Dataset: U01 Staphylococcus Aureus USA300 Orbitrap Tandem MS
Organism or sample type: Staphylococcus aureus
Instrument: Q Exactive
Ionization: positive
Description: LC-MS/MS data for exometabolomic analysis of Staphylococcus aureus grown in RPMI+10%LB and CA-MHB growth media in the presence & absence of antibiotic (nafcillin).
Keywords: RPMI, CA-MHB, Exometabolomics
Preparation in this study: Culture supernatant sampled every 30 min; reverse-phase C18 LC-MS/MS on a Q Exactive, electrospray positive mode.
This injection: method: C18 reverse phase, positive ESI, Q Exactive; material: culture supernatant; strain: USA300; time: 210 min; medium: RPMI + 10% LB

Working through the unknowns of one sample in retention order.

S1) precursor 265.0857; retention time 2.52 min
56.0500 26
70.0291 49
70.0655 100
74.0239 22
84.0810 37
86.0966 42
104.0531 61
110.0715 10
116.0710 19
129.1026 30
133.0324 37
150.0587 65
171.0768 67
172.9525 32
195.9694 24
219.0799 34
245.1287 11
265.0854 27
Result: Tentatively CSCCC(NC(=O)CC(N)C(=O)O)C(=O)O or a related isomer (C9H16N2O5S, [M+H]+).
Peak assignments: 56.0500 C3H6N+ | 70.0291 C3H4NO+ | 70.0655 C4H8N+ | 74.0239 C2H4NO2+ | 84.0810 C5H10N+ | 86.0966 C5H12N+ | 104.0531 C4H10NS+ | 116.0710 C5H10NO2+ | 129.1026 C6H13N2O+ | 133.0324 C5H9O2S+ | 150.0587 C5H12NO2S+ | 171.0768 C7H11N2O3+ (C2H6O2S lost) | 219.0799 C8H15N2O3S+ (CH2O2 lost) | 265.0854 C9H17N2O5S+ (precursor)
Chance of each structure for C9H16N2O5S [M+H]+: CSCCC(NC(=O)CC(N)C(=O)O)C(=O)O 0.26 | Asp-Met, CSCCC(NC(=O)C(N)CC(=O)O)C(=O)O 0.08 | not listed 0.66

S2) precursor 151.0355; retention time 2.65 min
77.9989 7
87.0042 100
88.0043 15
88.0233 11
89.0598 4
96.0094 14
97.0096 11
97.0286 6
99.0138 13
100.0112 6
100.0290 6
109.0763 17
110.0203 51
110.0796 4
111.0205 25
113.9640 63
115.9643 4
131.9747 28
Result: Fragments with one fitting formula: 97.0286 C5H5O2+. Formula: undetermined. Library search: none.

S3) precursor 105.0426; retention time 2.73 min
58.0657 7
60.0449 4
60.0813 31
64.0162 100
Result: Formula: undetermined. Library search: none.

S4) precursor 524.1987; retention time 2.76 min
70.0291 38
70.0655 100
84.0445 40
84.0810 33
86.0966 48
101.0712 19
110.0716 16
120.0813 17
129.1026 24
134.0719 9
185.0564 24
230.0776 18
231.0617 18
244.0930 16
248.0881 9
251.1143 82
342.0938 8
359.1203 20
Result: Fragments with one fitting formula: 129.1026 C6H13N2O+, 120.0813 C8H10N+, 101.0712 C4H9N2O+, 86.0966 C5H12N+, 84.0810 C5H10N+, 84.0445 C4H6NO+, 70.0655 C4H8N+, 70.0291 C3H4NO+. Formula: undetermined. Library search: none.

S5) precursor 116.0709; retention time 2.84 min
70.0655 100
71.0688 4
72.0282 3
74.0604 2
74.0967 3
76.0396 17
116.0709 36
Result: [M+H]+ of C5H9NO2, probably Proline, O=C(O)C1CCCN1.
Peak assignments: 70.0655 C4H8N+ pyrrolinium (proline/pyrrolidine immonium) | 76.0396 C2H6NO2+ (C3H4 lost) | 116.0709 C5H10NO2+ (precursor)
Chance of each structure for C5H9NO2 [M+H]+: Proline, O=C(O)C1CCCN1 0.89 | not listed 0.11

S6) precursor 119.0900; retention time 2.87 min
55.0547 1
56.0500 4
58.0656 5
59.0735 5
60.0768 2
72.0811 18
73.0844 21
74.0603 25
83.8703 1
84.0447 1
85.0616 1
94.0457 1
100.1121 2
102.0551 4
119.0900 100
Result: Neutral losses: CH2O2 to 73.0844. Formula: undetermined. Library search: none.

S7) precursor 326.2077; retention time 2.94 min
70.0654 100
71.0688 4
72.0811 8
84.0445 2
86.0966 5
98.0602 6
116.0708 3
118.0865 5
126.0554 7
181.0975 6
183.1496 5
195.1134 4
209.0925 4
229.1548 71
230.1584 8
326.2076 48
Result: Tentatively Pro-Pro-Ile, CCC(C)C(NC(=O)C1CCCN1C(=O)C1CCCN1)C(=O)O or a related isomer (C16H27N3O4, [M+H]+). Likely class: Polypeptides.
Peak assignments: 70.0654 C4H8N+ | 72.0811 C4H10N+ | 86.0966 C5H12N+ | 98.0602 C5H8NO+ | 118.0865 C5H12NO2+ | 126.0554 C6H8NO2+ | 181.0975 C9H13N2O2+ | 183.1496 C10H19N2O+ | 209.0925 C10H13N2O3+ | 229.1548 C11H21N2O3+ (C5H7NO lost) | 326.2076 C16H28N3O4+ (precursor)
Chance of each structure for C16H27N3O4 [M+H]+: Pro-Pro-Ile, CCC(C)C(NC(=O)C1CCCN1C(=O)C1CCCN1)C(=O)O 0.10 | Pro-Pro-Leu, CC(C)CC(NC(=O)C1CCCN1C(=O)C1CCCN1)C(=O)O 0.08 | not listed 0.82

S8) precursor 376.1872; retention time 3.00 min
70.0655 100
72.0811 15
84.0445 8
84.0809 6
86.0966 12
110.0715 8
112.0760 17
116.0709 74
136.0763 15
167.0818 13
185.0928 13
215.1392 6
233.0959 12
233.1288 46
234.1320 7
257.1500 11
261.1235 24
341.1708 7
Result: Candidate ion formulas, none certain: C19H26N3O5+ 0.51. Top candidate: [M+H]+ of C19H25N3O5. If C19H26N3O5+: fragment formulas: 261.1235 C14H17N2O3+, 257.1500 C12H21N2O4+, 233.1288 C13H17N2O2+, 233.0959 C17H13O+, 215.1392 C10H19N2O3+, 185.0928 C8H13N2O3+, 167.0818 C8H11N2O2+, 136.0763 C8H10NO+, 116.0709 C5H10NO2+, 112.0760 C6H10NO+, 110.0715 C5H8N3+, 86.0966 C5H12N+, 84.0809 C5H10N+, 84.0445 C4H6NO+, 72.0811 C4H10N+, 70.0655 C4H8N+. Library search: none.

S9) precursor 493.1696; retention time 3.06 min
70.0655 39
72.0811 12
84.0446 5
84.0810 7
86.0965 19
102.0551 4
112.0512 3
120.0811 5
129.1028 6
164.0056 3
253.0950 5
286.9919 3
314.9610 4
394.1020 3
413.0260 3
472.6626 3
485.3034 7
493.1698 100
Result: C20H30KN4O8+; most likely C20H30N4O8 as [M+K]+. No structure assigned. This ion alone may not settle the call.
Peak assignments: 70.0655 C4H8N+ | 72.0811 C4H10N+ | 84.0446 C4H6NO+ | 84.0810 C5H10N+ | 86.0965 C5H12N+ | 102.0551 C4H8NO2+ | 112.0512 C4H6N3O+ | 120.0811 C8H10N+ | 129.1028 C6H13N2O+ | 253.0950 C10H18KN2O3+ | 286.9919 C7H8KN2O8+ | 394.1020 C15H21KN3O7+ (C5H9NO lost) | 493.1698 C20H30KN4O8+ (precursor)

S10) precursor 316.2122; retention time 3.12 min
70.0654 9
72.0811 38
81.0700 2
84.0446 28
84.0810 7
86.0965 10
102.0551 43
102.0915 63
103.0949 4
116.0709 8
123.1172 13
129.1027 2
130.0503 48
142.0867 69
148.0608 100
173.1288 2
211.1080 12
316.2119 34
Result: Tentatively Glu-C11:0, CCCCCCCCCCC(=O)NC(CCC(=O)O)C(=O)O or a related isomer (C16H29NO5, [M+H]+). Likely class: Carboxylic acids and derivatives.
Peak assignments: 70.0654 C4H8N+ | 72.0811 C4H10N+ | 84.0446 C4H6NO+ | 84.0810 C5H10N+ | 86.0965 C5H12N+ | 102.0551 C4H8NO2+ | 102.0915 C5H12NO+ | 116.0709 C5H10NO2+ | 123.1172 C9H15+ | 130.0503 C5H8NO3+ | 142.0867 C7H12NO2+ | 148.0608 C5H10NO4+ | 316.2119 C16H30NO5+ (precursor)
Chance of each structure for C16H29NO5 [M+H]+: Glu-C11:0, CCCCCCCCCCC(=O)NC(CCC(=O)O)C(=O)O 0.52 | not listed 0.48

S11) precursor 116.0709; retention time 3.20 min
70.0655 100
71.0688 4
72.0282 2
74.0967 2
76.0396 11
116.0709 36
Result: [M+H]+ of C5H9NO2, probably Proline, O=C(O)C1CCCN1. Likely class: Carboxylic acids and derivatives.
Peak assignments: 70.0655 C4H8N+ pyrrolinium (proline/pyrrolidine immonium) | 76.0396 C2H6NO2+ (C3H4 lost) | 116.0709 C5H10NO2+ (precursor)
Chance of each structure for C5H9NO2 [M+H]+: Proline, O=C(O)C1CCCN1 0.90 | not listed 0.10

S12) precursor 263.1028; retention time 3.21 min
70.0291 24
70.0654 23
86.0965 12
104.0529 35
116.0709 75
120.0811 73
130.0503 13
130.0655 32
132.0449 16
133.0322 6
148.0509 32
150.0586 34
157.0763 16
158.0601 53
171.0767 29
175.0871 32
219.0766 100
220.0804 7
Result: C13H15N2O4+; most likely C13H14N2O4 as [M+H]+. No structure assigned.
Peak assignments: 70.0291 C3H4NO+ | 70.0654 C4H8N+ | 116.0709 C5H10NO2+ | 120.0811 C8H10N+ | 130.0503 C5H8NO3+ | 130.0655 C9H8N+ | 132.0449 C8H6NO+ | 157.0763 C10H9N2+ | 158.0601 C10H8NO+ | 171.0767 C7H11N2O3+ (C6H4O lost) | 175.0871 C10H11N2O+ (C3H4O3 lost) | 219.0766 C11H11N2O3+ (C2H4O lost)

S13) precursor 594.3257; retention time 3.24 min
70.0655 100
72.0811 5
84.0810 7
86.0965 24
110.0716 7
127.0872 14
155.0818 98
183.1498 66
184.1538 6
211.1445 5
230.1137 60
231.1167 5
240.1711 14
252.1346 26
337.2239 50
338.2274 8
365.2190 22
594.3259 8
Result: Tentatively CCC(C)C(NC(=O)C1CCCN1C(=O)CNC(=O)C1CCCN1)C(=O)N1CCCC1C(=O)NC(CC(N)=O)C(=O)O or a related isomer (C27H43N7O8, [M+H]+).
Peak assignments: 70.0655 C4H8N+ | 72.0811 C4H10N+ | 84.0810 C5H10N+ | 86.0965 C5H12N+ | 110.0716 C5H8N3+ | 127.0872 C6H11N2O+ | 155.0818 C7H11N2O2+ | 183.1498 C10H19N2O+ | 211.1445 C11H19N2O2+ | 230.1137 C9H16N3O4+ | 240.1711 C12H22N3O2+ | 252.1346 C12H18N3O3+ | 594.3259 C27H44N7O8+ (precursor)
Chance of each structure for C27H43N7O8 [M+H]+: CCC(C)C(NC(=O)C1CCCN1C(=O)CNC(=O)C1CCCN1)C(=O)N1CCCC1C(=O)NC(CC(N)=O)C(=O)O 0.59 | not listed 0.41

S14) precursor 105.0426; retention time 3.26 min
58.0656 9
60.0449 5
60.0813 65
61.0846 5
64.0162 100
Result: Fragments with one fitting formula: 60.0449 C2H6NO+. Formula: undetermined. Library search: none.

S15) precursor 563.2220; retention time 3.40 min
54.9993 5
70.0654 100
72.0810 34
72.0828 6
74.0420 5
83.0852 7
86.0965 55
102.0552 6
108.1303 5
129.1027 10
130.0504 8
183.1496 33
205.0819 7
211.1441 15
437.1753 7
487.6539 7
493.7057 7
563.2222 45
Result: Best ion formula, uncertain: C23H36KN6O8+. This ion alone may not settle the call.
Peak assignments: 70.0654 C4H8N+ | 72.0810 C4H10N+ | 83.0852 C6H11+ | 86.0965 C5H12N+ | 102.0552 C4H8NO2+ | 129.1027 C6H13N2O+ | 130.0504 C5H8NO3+ | 183.1496 C10H19N2O+ | 211.1441 C11H19N2O2+ | 437.1753 C13H30KN6O8+ | 563.2222 C23H36KN6O8+ (precursor)
